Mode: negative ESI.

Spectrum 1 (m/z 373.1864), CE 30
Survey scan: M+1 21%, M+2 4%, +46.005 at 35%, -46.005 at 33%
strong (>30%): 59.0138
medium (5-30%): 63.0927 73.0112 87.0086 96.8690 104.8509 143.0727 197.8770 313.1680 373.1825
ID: Composition C18H29O8-; not identified further. This scan alone may not settle the call. Retention time: 312 s.

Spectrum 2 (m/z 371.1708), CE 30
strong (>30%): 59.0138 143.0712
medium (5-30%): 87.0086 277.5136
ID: Composition C18H27O8-; not identified further. (p = 0.98) The spectrum may be mixed. Retention time: 313 s.
Fragment ions: m/z 143.0712 C7H11O3-; m/z 87.0086 C3H3O3-; m/z 59.0138 C2H3O2-

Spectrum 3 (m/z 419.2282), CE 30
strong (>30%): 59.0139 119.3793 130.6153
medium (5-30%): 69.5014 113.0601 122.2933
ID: Best ion formula, uncertain: C20H35O9-. (p = 0.66) The spectrum may be mixed. Retention time: 313 s.
Fragment ions: m/z 113.0601 C6H9O2-; m/z 59.0139 C2H3O2-

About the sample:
Organism or sample type: Caenorhabditis elegans
Instrument: Thermo Orbitrap ID-X Tribrid
Study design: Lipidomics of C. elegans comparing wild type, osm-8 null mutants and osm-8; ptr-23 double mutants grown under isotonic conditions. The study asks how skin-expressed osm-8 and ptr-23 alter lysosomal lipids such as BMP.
Method: negative mode lipidomics, C18
Medium: NGM plates with OP50, 51 mM NaCl
Time: day 1 adult
Genotype: osm-8(dr170) mutant
Material: whole worms (day 1 adults)
Data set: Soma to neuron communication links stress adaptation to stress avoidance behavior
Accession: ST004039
